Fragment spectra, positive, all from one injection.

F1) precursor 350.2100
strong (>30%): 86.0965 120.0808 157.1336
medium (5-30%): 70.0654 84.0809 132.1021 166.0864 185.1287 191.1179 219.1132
Likely formula C18H27N3O4 ([M+H]+, ion C18H28N3O4+). Estimated probability 0.99. It comes off at 2.5 min.
Possible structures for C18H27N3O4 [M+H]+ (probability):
  Ala-Ile-Phe, CCC(C)C(NC(=O)C(C)N)C(=O)NC(Cc1ccccc1)C(=O)O, p=0.08
  Leu-Ala-Phe, CC(C)CC(N)C(=O)NC(C)C(=O)NC(Cc1ccccc1)C(=O)O, p=0.05
  other, p=0.87
Peak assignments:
  70.0654: C4H8N+
  84.0809: C5H10N+
  86.0965: C5H12N+
  120.0808: C8H10N+
  132.1021: C6H14NO2+
  157.1336: C8H17N2O+
  166.0864: C9H12NO2+
  185.1287: C9H17N2O2+
  191.1179: C11H15N2O+
  219.1132: C12H15N2O2+

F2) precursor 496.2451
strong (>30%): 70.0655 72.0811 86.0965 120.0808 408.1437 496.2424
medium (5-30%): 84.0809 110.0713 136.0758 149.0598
Tentative composition C27H34N3O6+. Estimated probability 0.57. It comes off at 2.4 min.
Possible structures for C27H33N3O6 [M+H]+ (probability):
  COc1c2ccc(c1OC)Oc1cc(ccc1O)C=CC(=O)NCCCNCCCCNC(=O)C=C2, p=0.09
  COc1cc2cc(OC)c1C=CC(=O)NCCCCNCCCNC(=O)C=Cc1ccc(O)c(c1)O2, p=0.05
  COc1cc2ccc1Oc1cc(cc(OC)c1O)C=CC(=O)NCCCCNCCCNC(=O)C=C2 (in silico), p=0.04
  other, p=0.82
Peak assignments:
  70.0655: C4H8N+
  72.0811: C4H10N+
  84.0809: C5H10N+
  86.0965: C5H12N+
  110.0713: C5H8N3+
  120.0808: C8H10N+
  136.0758: C8H10NO+
  149.0598: C9H9O2+
  408.1437: C23H22NO6+ (loss of C4H12N2)
  496.2424: C27H34N3O6+ (precursor)

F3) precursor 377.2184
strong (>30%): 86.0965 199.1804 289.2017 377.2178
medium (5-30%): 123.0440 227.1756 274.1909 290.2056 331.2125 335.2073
Precursor loses C2H2O to 335.2073, CH2O2 to 331.2125. Candidate ion formulas, none certain: C19H29N4O4+ 0.54; C17H34N2O5P+ 0.14. If right, neutral C19H28N4O4, [M+H]+. Under C19H29N4O4+: main product ions: 335.2073 C17H27N4O3+, 331.2125 C18H27N4O2+, 289.2017 C16H25N4O+, 274.1909 C16H24N3O+, 227.1756 C12H23N2O2+, 199.1804 C11H23N2O+, 123.0440 C7H7O2+, 86.0965 C5H12N+. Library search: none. It comes off at 2.4 min.

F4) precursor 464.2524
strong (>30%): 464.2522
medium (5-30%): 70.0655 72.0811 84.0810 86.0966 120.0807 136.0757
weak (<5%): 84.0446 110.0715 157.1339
Fragments with one fitting formula: 120.0807 C8H10N+, 86.0966 C5H12N+, 84.0810 C5H10N+, 84.0446 C4H6NO+, 72.0811 C4H10N+, 70.0655 C4H8N+. Possible markers: 120.0807 (phenylalanine immonium), 86.0966 (leucine or isoleucine immonium), 84.0810 (lysine or pipecolate immonium). Formula: undetermined. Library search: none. It comes off at 2.3 min.

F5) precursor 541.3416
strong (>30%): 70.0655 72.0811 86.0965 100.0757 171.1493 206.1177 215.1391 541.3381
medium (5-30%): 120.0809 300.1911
Likely formula C30H44N4O5 ([M+H]+, ion C30H45N4O5+). A better scan would help confirm this. Estimated probability 0.78. It comes off at 2.4 min.
Possible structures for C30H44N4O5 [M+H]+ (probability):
  CC(=O)NCCCNCCCCN(CCCNC(=O)CCc1ccc(O)cc1)C(=O)CCc1ccc(O)cc1 (in silico), p=0.14
  other, p=0.86
Peak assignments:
  70.0655: C4H8N+
  72.0811: C4H10N+
  86.0965: C5H12N+
  100.0757: C5H10NO+
  120.0809: C8H10N+
  171.1493: C9H19N2O+
  206.1177: C12H16NO2+
  215.1391: C10H19N2O3+
  300.1911: C14H26N3O4+
  541.3381: C30H45N4O5+ (precursor)

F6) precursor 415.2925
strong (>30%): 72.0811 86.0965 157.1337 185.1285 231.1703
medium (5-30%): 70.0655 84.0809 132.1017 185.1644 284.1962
Likely formula C20H38N4O5 ([M+H]+, ion C20H39N4O5+). A better scan would help confirm this. Estimated probability 0.89. It comes off at 2.5 min.
Peak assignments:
  70.0655: C4H8N+
  72.0811: C4H10N+
  84.0809: C5H10N+
  86.0965: C5H12N+
  132.1017: C6H14NO2+
  157.1337: C8H17N2O+
  185.1285: C9H17N2O2+
  185.1644: C10H21N2O+
  231.1703: C11H23N2O3+
  284.1962: C14H26N3O3+

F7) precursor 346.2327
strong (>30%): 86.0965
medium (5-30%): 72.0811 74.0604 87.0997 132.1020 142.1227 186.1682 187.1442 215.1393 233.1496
Tentatively Thr-Leu-Ile, CCC(C)C(NC(=O)C(CC(C)C)NC(=O)C(N)C(C)O)C(=O)O or a related isomer (C16H31N3O5, [M+H]+). Estimated probability 0.52. It comes off at 2.3 min.
Peak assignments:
  72.0811: C4H10N+
  74.0604: C3H8NO+
  86.0965: C5H12N+
  132.1020: C6H14NO2+
  142.1227: C8H16NO+
  187.1442: C9H19N2O2+
  215.1393: C10H19N2O3+
  233.1496: C10H21N2O4+

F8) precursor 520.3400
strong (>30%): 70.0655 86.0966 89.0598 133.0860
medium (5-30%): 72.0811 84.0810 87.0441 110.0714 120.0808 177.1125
Fragments with one fitting formula: 120.0808 C8H10N+, 89.0598 C4H9O2+, 87.0441 C4H7O2+, 86.0966 C5H12N+, 84.0810 C5H10N+, 72.0811 C4H10N+, 70.0655 C4H8N+. Possible markers: 89.0598 (polyethylene glycol unit), 86.0966 (leucine or isoleucine immonium), 70.0655 (proline immonium). Formula: undetermined. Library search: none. It comes off at 2.4 min.

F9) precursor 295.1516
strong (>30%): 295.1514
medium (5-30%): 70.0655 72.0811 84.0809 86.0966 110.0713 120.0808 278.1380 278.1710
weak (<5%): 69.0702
Fragments with one fitting formula: 120.0808 C8H10N+, 86.0966 C5H12N+, 84.0809 C5H10N+, 72.0811 C4H10N+, 70.0655 C4H8N+, 69.0702 C5H9+. Possible markers: 120.0808 (phenylalanine immonium), 86.0966 (leucine or isoleucine immonium), 84.0809 (lysine or pipecolate immonium). Formula: undetermined. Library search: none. It comes off at 2.5 min.

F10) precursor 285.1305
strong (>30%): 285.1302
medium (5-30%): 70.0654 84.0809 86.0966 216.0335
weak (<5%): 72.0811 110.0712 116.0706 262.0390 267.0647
Fragments with one fitting formula: 116.0706 C5H10NO2+, 86.0966 C5H12N+, 84.0809 C5H10N+, 72.0811 C4H10N+, 70.0654 C4H8N+. Possible markers: 86.0966 (leucine or isoleucine immonium), 84.0809 (lysine or pipecolate immonium), 70.0654 (proline immonium). Formula: undetermined. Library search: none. It comes off at 2.4 min.

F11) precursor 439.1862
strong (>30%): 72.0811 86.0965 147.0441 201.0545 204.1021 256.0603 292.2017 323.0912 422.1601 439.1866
Likely formula C24H26N2O6 ([M+H]+, ion C24H27N2O6+). A better scan would help confirm this. Estimated probability 0.81. It comes off at 2.5 min.
Peak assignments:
  72.0811: C4H10N+
  86.0965: C5H12N+
  147.0441: C9H7O2+
  201.0545: C12H9O3+
  204.1021: C12H14NO2+
  256.0603: C14H10NO4+
  323.0912: C19H15O5+
  422.1601: C24H24NO6+ (loss of NH3)
  439.1866: C24H27N2O6+ (precursor)

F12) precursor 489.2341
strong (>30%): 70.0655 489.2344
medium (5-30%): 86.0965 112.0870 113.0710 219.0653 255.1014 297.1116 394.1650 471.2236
Likely formula C24H32N4O7 ([M+H]+, ion C24H33N4O7+). A better scan would help confirm this. Estimated probability 0.77. It comes off at 2.3 min.
Peak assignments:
  70.0655: C4H8N+
  86.0965: C5H12N+
  112.0870: C5H10N3+
  113.0710: C5H9N2O+
  255.1014: C16H15O3+
  297.1116: C18H17O4+
  394.1650: C23H24NO5+ (loss of CH9N3O2)
  471.2236: C24H31N4O6+ (loss of H2O)
  489.2344: C24H33N4O7+ (precursor)

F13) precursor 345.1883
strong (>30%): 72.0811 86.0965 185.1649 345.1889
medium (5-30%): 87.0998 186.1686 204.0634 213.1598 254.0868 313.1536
Fragments with one fitting formula: 86.0965 C5H12N+, 72.0811 C4H10N+. Possible markers: 86.0965 (leucine or isoleucine immonium). Formula: undetermined. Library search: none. It comes off at 2.4 min.

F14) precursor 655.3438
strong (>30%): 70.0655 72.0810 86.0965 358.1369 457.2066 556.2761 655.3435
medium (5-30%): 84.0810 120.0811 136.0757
Tentative composition C31H48N6NaO8+. Estimated probability 0.68. It comes off at 2.6 min.
Peak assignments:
  70.0655: C4H8N+
  72.0810: C4H10N+
  84.0810: C5H10N+
  86.0965: C5H12N+
  120.0811: C8H10N+
  136.0757: C8H10NO+
  655.3435: C31H48N6NaO8+ (precursor)

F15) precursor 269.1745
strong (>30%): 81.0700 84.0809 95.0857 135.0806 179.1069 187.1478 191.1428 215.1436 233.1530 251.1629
Precursor loses H2O to 251.1629, 2 H2O to 233.1530, 3 H2O to 215.1436. Fragments with one fitting formula: 95.0857 C7H11+, 84.0809 C5H10N+, 81.0700 C6H9+. Possible markers: 84.0809 (lysine or pipecolate immonium). Formula: undetermined. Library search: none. It comes off at 2.5 min.

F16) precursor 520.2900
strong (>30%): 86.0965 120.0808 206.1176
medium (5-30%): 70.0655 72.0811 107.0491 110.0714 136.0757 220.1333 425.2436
Fragments with one fitting formula: 120.0808 C8H10N+, 86.0965 C5H12N+, 72.0811 C4H10N+, 70.0655 C4H8N+. Possible markers: 120.0808 (phenylalanine immonium), 86.0965 (leucine or isoleucine immonium), 70.0655 (proline immonium). Formula: undetermined. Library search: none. It comes off at 2.5 min.

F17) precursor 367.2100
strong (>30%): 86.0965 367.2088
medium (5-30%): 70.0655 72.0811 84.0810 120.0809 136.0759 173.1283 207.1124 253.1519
Fragments with one fitting formula: 120.0809 C8H10N+, 86.0965 C5H12N+, 84.0810 C5H10N+, 72.0811 C4H10N+, 70.0655 C4H8N+. Possible markers: 120.0809 (phenylalanine immonium), 86.0965 (leucine or isoleucine immonium), 84.0810 (lysine or pipecolate immonium). Formula: undetermined. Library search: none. It comes off at 2.4 min.

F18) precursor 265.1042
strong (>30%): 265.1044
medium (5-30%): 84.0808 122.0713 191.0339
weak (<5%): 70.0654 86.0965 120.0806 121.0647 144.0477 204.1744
Fragments with one fitting formula: 120.0806 C8H10N+, 86.0965 C5H12N+, 84.0808 C5H10N+, 70.0654 C4H8N+. Possible markers: 120.0806 (phenylalanine immonium), 86.0965 (leucine or isoleucine immonium), 84.0808 (lysine or pipecolate immonium). Formula: undetermined. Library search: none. It comes off at 2.3 min.

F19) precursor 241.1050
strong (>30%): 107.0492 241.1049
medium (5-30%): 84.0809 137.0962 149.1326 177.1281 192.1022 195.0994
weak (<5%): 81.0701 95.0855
Precursor loses CH2O2 to 195.0994. Fragments with one fitting formula: 95.0855 C7H11+, 84.0809 C5H10N+, 81.0701 C6H9+. Formula: undetermined. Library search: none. It comes off at 2.5 min.

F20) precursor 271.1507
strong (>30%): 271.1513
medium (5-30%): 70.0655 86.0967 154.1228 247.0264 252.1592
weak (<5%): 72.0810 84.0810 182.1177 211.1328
Fragments with one fitting formula: 72.0810 C4H10N+, 70.0655 C4H8N+. Possible markers: 70.0655 (proline immonium). Formula: undetermined. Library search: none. It comes off at 2.3 min.

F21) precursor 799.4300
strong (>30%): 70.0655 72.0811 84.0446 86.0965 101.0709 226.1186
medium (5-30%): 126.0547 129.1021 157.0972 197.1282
Likely formula C34H58N10O12 ([M+H]+, ion C34H59N10O12+). Estimated probability 0.88. It comes off at 2.3 min.
Peak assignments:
  70.0655: C4H8N+
  72.0811: C4H10N+
  84.0446: C4H6NO+
  86.0965: C5H12N+
  101.0709: C4H9N2O+
  126.0547: C6H8NO2+
  129.1021: C6H13N2O+
  157.0972: C7H13N2O2+
  197.1282: C10H17N2O2+
  226.1186: C10H16N3O3+

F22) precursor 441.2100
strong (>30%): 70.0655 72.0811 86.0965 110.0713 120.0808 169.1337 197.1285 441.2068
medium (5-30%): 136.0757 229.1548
Fragments with one fitting formula: 120.0808 C8H10N+, 86.0965 C5H12N+, 72.0811 C4H10N+, 70.0655 C4H8N+. Possible markers: 120.0808 (phenylalanine immonium), 86.0965 (leucine or isoleucine immonium), 70.0655 (proline immonium). Formula: undetermined. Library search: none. It comes off at 2.6 min.

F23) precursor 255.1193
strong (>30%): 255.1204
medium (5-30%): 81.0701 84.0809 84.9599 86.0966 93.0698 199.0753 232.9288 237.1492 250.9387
Fragments with one fitting formula: 93.0698 C7H9+, 81.0701 C6H9+. Formula: undetermined. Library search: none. It comes off at 2.5 min.

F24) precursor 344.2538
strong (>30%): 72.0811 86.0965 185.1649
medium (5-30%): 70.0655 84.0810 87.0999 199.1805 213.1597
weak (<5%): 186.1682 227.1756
Tentatively Val-Leu-Ile, CCC(C)C(NC(=O)C(CC(C)C)NC(=O)C(N)C(C)C)C(=O)O or a related isomer (C17H33N3O4, [M+H]+). Estimated probability 0.52. It comes off at 2.3 min.
Possible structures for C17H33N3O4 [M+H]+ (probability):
  Val-Ile-Ile, CCC(C)C(NC(=O)C(NC(=O)C(N)C(C)C)C(C)CC)C(=O)O, p=0.06
  Val-Ile-Leu, CCC(C)C(NC(=O)C(N)C(C)C)C(=O)NC(CC(C)C)C(=O)O, p=0.04
  Val-Leu-Ile, CCC(C)C(NC(=O)C(CC(C)C)NC(=O)C(N)C(C)C)C(=O)O, p=0.03
  other, p=0.87
Peak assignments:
  70.0655: C4H8N+
  72.0811: C4H10N+
  84.0810: C5H10N+
  86.0965: C5H12N+
  185.1649: C10H21N2O+
  199.1805: C11H23N2O+
  213.1597: C11H21N2O2+
  227.1756: C12H23N2O2+

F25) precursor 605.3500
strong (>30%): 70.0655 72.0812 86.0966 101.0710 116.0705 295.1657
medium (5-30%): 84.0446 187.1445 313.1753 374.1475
Tentative composition C26H49N6O10+. Another ion of the same compound would help confirm this. Estimated probability 0.55. It comes off at 2.3 min.
Peak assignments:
  70.0655: C4H8N+
  72.0812: C4H10N+
  84.0446: C4H6NO+
  86.0966: C5H12N+
  101.0710: C4H9N2O+
  116.0705: C5H10NO2+
  187.1445: C9H19N2O2+
  374.1475: C16H24NO9+

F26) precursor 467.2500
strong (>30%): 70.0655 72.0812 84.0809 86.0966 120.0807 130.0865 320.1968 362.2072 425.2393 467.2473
Precursor loses C2H2O to 425.2393. Fragments with one fitting formula: 120.0807 C8H10N+, 86.0966 C5H12N+, 84.0809 C5H10N+, 72.0812 C4H10N+, 70.0655 C4H8N+. Possible markers: 120.0807 (phenylalanine immonium), 86.0966 (leucine or isoleucine immonium), 84.0809 (lysine or pipecolate immonium). Candidate ion formulas, none certain: C22H35N4O7+ 0.36. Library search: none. It comes off at 2.5 min.

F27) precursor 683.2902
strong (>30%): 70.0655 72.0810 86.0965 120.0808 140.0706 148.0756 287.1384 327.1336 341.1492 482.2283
Fragments with one fitting formula: 120.0808 C8H10N+, 86.0965 C5H12N+, 72.0810 C4H10N+, 70.0655 C4H8N+. Possible markers: 120.0808 (phenylalanine immonium), 86.0965 (leucine or isoleucine immonium), 70.0655 (proline immonium). Formula: undetermined. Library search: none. It comes off at 2.4 min.

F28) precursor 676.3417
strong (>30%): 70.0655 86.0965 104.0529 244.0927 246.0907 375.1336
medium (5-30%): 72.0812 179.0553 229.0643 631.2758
Fragments with one fitting formula: 86.0965 C5H12N+, 72.0812 C4H10N+, 70.0655 C4H8N+. Possible markers: 86.0965 (leucine or isoleucine immonium), 70.0655 (proline immonium). Formula: undetermined. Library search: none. It comes off at 2.4 min.

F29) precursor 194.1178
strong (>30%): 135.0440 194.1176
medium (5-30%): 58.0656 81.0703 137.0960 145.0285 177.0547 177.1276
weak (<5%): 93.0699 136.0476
Tentative composition C11H16NO2+. Estimated probability 0.79. It comes off at 2.5 min.
Possible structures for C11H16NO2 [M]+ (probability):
  (4-carboxyphenyl)methyl-trimethylazanium, C[N+](C)(C)Cc1ccc(C(=O)O)cc1, p=0.16
  other, p=0.84
Peak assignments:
  58.0656: C3H8N+
  81.0703: C6H9+
  93.0699: C7H9+
  135.0440: C8H7O2+ (loss of C3H9N)
  137.0960: C9H13O+ (loss of C2H3NO)
  194.1176: C11H16NO2+ (precursor)

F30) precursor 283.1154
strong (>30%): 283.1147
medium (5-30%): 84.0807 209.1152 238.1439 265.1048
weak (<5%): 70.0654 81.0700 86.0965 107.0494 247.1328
Precursor loses H2O to 265.1048, C2H2O3 to 209.1152. Fragments with one fitting formula: 86.0965 C5H12N+, 84.0807 C5H10N+, 81.0700 C6H9+, 70.0654 C4H8N+. Possible markers: 86.0965 (leucine or isoleucine immonium), 84.0807 (lysine or pipecolate immonium), 70.0654 (proline immonium). Formula: undetermined. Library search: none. It comes off at 2.6 min.

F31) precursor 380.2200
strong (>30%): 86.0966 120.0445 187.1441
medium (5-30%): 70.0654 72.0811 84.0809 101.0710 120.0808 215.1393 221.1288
Tentatively Thr-Ile-Phe, CCC(C)C(NC(=O)C(N)C(C)O)C(=O)NC(Cc1ccccc1)C(=O)O or a related isomer (C19H29N3O5, [M+H]+). Estimated probability 0.52. It comes off at 2.3 min.
Possible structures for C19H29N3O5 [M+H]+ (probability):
  Thr-Ile-Phe, CCC(C)C(NC(=O)C(N)C(C)O)C(=O)NC(Cc1ccccc1)C(=O)O, p=0.44
  Thr-Leu-Phe, CC(C)CC(NC(=O)C(N)C(C)O)C(=O)NC(Cc1ccccc1)C(=O)O, p=0.07
  other, p=0.49
Peak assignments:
  70.0654: C4H8N+
  72.0811: C4H10N+
  84.0809: C5H10N+
  86.0966: C5H12N+
  101.0710: C4H9N2O+
  120.0445: C7H6NO+
  120.0808: C8H10N+
  187.1441: C9H19N2O2+
  215.1393: C10H19N2O3+
  221.1288: C12H17N2O2+

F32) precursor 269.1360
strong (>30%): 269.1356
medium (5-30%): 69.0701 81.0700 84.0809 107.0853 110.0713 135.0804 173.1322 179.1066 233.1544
Fragments with one fitting formula: 107.0853 C8H11+, 84.0809 C5H10N+, 81.0700 C6H9+, 69.0701 C5H9+. Possible markers: 84.0809 (lysine or pipecolate immonium). Formula: undetermined. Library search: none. It comes off at 2.5 min.

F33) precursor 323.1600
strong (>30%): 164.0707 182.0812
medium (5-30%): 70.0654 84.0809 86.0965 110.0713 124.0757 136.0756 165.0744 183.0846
Tentative composition C16H23N2O5+. Estimated probability 0.51. It comes off at 2.4 min.
Peak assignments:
  70.0654: C4H8N+
  84.0809: C5H10N+
  86.0965: C5H12N+
  124.0757: C7H10NO+
  136.0756: C8H10NO+
  164.0707: C9H10NO2+
  182.0812: C9H12NO3+

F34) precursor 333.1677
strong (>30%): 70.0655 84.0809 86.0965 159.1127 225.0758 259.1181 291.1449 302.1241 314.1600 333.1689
Precursor loses CH5N to 302.1241. Fragments with one fitting formula: 86.0965 C5H12N+, 84.0809 C5H10N+, 70.0655 C4H8N+. Possible markers: 86.0965 (leucine or isoleucine immonium), 84.0809 (lysine or pipecolate immonium), 70.0655 (proline immonium). Formula: undetermined. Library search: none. It comes off at 2.4 min.

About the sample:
Organism or sample type: Mus musculus
MS platform: Q Exactive
Preparation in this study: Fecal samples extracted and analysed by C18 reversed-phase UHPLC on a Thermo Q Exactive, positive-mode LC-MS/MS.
Latitude and longitude as deposited: 42.06 N, 87.67 W
Medium: regular chow diet
Treatment: control (no sleep disruption)
Strain: C57BL/6N
Material: feces
Time: day 2 of sleep disruption
Method: C18 RP UHPLC, Q Exactive, positive mode
Dataset: ONR MouseStudy
Accession: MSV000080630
